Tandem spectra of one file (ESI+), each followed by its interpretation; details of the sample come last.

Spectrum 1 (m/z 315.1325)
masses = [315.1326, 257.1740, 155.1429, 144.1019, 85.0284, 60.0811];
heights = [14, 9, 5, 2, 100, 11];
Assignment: Best ion formula, uncertain: C17H19N2O4+. This scan alone may not settle the call. Observed at 3.8 min.
Annotated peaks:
315.1326 precursor
85.0284 C4H5O2+
60.0811 C3H10N+
Chance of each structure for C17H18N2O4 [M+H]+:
C=CC1=C(C)C(=O)NC1=Cc1[nH]c(C=O)c(CCC(=O)O)c1C: 0.10
C=CC1=C(C)C(=Cc2[nH]c(C=O)c(CCC(=O)O)c2C)NC1=O: 0.09
other: 0.81

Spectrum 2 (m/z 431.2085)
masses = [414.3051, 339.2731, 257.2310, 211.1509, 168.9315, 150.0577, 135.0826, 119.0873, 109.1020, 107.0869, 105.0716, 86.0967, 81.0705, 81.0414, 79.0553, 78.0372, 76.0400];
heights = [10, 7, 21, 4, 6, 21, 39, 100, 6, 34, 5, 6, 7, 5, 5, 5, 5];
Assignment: Ion formula C24H31O7+; adduct and structure open. This scan alone may not settle the call. Much of the strong signal is not assigned to this ion. Observed at 3.8 min.

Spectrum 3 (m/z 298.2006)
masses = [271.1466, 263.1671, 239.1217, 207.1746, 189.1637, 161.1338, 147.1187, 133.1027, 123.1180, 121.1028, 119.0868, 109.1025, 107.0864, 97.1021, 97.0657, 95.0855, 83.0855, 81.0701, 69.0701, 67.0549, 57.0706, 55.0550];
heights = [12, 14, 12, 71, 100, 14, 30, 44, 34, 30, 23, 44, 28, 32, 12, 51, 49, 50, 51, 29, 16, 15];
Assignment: Best ion formula, uncertain: C16H28NO4+. Observed at 3.8 min.
Annotated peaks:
207.1746 C14H23O+ (loss of C2H5NO3)
189.1637 C14H21+ (loss of C2H7NO4)
107.0864 C8H11+ (loss of C8H17NO4)
97.1021 C7H13+
97.0657 C6H9O+
95.0855 C7H11+
83.0855 C6H11+
81.0701 C6H9+
69.0701 C5H9+
67.0549 C5H7+
57.0706 C4H9+
55.0550 C4H7+

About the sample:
Species: Homo sapiens
Acquired on: Q Exactive
Study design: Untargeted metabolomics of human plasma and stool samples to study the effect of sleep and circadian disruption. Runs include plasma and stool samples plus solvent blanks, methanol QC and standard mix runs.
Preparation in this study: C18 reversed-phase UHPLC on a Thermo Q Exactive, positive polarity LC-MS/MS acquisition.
Method: C18 RP-UHPLC, positive mode, Q Exactive
Material: blood plasma
Data set: ONR HumanStudy
Accession: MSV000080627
